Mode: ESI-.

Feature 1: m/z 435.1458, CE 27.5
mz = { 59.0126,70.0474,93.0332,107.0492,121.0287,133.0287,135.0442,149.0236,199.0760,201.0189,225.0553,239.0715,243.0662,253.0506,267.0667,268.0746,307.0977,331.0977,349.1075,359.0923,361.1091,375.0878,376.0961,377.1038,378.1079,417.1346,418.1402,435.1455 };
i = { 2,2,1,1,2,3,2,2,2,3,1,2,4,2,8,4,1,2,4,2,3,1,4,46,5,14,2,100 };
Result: Best ion formula, uncertain: C25H23O7-. Estimated probability 0.61.
Annotated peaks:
  133.0287 C8H5O2-
  149.0236 C8H5O3-
  199.0760 C13H11O2-
  243.0662 C14H11O4-
  267.0667 C16H11O4-
  349.1075 C21H17O5- (C4H6O2 lost)
  359.0923 C22H15O5- (C3H8O2 lost)
  361.1091 C22H17O5- (C3H6O2 lost)
  377.1038 C22H17O6- (C3H6O lost)
  417.1346 C25H21O6- (H2O lost)
  435.1455 C25H23O7- (precursor)

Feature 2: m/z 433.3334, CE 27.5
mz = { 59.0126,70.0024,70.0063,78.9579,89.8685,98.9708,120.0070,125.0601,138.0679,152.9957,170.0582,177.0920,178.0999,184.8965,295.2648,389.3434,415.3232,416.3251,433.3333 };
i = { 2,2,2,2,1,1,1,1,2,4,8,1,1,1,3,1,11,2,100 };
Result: Best ion formula, uncertain: C27H45O4-. Estimated probability 0.50.
Annotated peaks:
  125.0601 C7H9O2-
  138.0679 C8H10O2-•
  170.0582 C8H10O4-•
  177.0920 C11H13O2-
  295.2648 C19H35O2-
  389.3434 C26H45O2- (CO2 lost)
  415.3232 C27H43O3- (H2O lost)
  433.3333 C27H45O4- (precursor)

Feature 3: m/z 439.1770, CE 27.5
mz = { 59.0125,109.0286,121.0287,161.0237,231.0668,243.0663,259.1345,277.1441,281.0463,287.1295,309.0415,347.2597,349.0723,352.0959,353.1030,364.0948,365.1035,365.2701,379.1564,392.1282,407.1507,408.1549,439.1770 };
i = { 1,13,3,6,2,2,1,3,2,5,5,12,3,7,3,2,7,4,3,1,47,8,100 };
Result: Neutral losses: CH4O to 407.1507. No confident formula. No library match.

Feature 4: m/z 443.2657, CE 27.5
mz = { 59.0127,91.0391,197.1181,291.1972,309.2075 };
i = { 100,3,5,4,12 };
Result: Formula candidates: C24H35N4O4- 0.30. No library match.

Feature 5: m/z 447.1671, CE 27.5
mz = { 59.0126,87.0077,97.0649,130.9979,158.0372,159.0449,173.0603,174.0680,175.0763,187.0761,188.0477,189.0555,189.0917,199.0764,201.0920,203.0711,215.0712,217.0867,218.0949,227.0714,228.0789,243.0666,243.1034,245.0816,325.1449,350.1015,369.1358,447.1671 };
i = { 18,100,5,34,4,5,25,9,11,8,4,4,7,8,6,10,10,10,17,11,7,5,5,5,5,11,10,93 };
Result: Best ion formula, uncertain: C23H27O9-. Estimated probability 0.89.
Annotated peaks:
  130.9979 C4H3O5-
  159.0449 C10H7O2-
  173.0603 C11H9O2-
  175.0763 C11H11O2-
  187.0761 C12H11O2-
  189.0555 C11H9O3-
  189.0917 C12H13O2-
  199.0764 C13H11O2-
  201.0920 C13H13O2-
  203.0711 C12H11O3-
  215.0712 C13H11O3-
  217.0867 C13H13O3-
  218.0949 C13H14O3-•
  227.0714 C14H11O3-
  243.0666 C14H11O4-
  243.1034 C15H15O3-
  245.0816 C14H13O4-
  325.1449 C20H21O4-
  350.1015 C17H18O8-•
  369.1358 C21H21O6- (C2H6O3 lost)
  447.1671 C23H27O9- (precursor)

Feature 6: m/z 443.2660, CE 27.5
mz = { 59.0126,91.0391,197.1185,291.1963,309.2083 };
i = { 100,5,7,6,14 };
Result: Formula candidates: C24H35N4O4- 0.39. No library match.

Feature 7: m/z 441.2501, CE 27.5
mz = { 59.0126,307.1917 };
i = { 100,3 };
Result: Formula candidates: C24H33N4O4- 0.31. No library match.

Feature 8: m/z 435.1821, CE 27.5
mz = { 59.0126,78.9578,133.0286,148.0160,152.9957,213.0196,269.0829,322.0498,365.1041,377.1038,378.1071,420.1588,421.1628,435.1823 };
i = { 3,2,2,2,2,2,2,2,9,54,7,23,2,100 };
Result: Formula candidates: C27H23N4O2- 0.28. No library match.

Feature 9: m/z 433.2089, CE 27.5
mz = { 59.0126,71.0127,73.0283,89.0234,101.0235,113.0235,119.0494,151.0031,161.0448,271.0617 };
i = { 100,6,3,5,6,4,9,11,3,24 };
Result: Formula candidates: C21H29N4O6- 0.31. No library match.

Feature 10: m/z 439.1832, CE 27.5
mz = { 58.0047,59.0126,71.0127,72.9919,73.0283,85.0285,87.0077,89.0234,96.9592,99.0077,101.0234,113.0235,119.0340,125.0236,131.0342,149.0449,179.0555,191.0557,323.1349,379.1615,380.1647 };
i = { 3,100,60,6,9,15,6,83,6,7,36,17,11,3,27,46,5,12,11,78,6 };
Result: Neutral losses: C2H4O2 to 379.1615. Formula candidates: C19H27N4O8- 0.23. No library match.

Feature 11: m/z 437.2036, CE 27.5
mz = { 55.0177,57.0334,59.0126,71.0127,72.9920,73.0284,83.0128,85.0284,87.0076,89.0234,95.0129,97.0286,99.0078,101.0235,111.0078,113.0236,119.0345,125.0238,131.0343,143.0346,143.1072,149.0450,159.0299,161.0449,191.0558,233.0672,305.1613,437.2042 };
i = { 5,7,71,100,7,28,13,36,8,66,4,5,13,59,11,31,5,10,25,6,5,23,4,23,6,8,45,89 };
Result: Neutral losses: C5H8O4 to 305.1613. Formula candidates: C20H29N4O7- 0.23. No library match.

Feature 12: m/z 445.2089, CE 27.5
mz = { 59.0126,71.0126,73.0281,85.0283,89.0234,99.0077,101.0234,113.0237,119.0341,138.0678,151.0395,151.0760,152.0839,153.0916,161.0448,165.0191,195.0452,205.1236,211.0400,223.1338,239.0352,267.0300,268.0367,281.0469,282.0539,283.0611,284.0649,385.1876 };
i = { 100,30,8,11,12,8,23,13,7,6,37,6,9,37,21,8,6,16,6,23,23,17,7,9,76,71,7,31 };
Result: The ion is C21H33O10-.

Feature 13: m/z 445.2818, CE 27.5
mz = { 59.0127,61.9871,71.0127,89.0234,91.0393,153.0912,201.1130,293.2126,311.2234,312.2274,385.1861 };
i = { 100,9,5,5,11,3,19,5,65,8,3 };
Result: Formula candidates: C24H37N4O4- 0.18. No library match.

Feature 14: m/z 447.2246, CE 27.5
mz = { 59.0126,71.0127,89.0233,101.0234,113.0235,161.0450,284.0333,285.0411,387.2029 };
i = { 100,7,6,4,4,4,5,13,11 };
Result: Neutral losses: C2H4O2 to 387.2029. Formula candidates: C22H31N4O6- 0.28. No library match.

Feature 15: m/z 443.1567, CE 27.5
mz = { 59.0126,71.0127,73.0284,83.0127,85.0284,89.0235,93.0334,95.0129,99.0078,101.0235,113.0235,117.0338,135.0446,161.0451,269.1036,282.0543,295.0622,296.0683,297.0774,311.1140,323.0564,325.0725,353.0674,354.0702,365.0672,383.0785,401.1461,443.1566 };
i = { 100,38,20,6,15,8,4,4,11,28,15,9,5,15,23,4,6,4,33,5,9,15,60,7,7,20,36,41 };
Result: Neutral losses: C2H2O to 401.1461. Formula candidates: C21H23N4O7- 0.45. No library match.

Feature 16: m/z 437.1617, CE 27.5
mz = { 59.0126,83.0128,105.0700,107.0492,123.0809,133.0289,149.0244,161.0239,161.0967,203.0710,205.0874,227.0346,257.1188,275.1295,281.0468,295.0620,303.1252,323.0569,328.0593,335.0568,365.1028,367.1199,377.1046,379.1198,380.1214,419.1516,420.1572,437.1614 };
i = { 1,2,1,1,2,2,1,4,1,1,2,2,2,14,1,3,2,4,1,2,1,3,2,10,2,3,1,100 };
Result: Neutral losses: H2O to 419.1516. Formula candidates: C26H21N4O3- 0.67. If right, neutral C26H22N4O3, [M-H]-. Assuming C26H21N4O3-: fragments: 419.1516 C26H19N4O2-, 379.1198 C23H15N4O2-, 377.1046 C23H13N4O2-, 367.1199 C22H15N4O2-, 303.1252 C18H15N4O-, 275.1295 C17H15N4-, 205.0874 C12H13O3-, 203.0710 C12H11O3-, 161.0967 C11H13O-, 161.0239 C9H5O3-, 149.0244 C8H5O3-, 133.0289 C8H5O2-, 123.0809 C8H11O-. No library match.

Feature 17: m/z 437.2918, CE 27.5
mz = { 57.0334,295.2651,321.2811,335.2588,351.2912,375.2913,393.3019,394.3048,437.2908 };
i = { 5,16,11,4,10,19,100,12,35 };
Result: Neutral losses: CO2 to 393.3019. Formula candidates: C25H41O6- 0.66; C26H37N4O2- 0.18. If right, neutral C25H42O6, [M-H]-. Assuming C25H41O6-: fragment formulas: 393.3019 C24H41O4-, 375.2913 C24H39O3-, 351.2912 C22H39O3-, 321.2811 C21H37O2-, 295.2651 C19H35O2-. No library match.

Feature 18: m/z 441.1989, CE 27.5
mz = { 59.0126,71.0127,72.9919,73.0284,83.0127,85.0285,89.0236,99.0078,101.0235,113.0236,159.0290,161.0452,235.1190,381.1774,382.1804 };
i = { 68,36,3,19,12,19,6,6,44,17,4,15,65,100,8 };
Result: Neutral losses: C2H4O2 to 381.1774. Formula candidates: C19H29N4O8- 0.18. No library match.

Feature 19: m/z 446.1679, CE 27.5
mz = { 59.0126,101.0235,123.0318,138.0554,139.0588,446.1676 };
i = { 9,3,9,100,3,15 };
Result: No confident formula. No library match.

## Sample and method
Organism listed for the study: Ormosia hosiei
Acquired on: Q Exactive
Data set: Reference metabolome of Ormosia hosiei, several tissues, redundant spectra removed
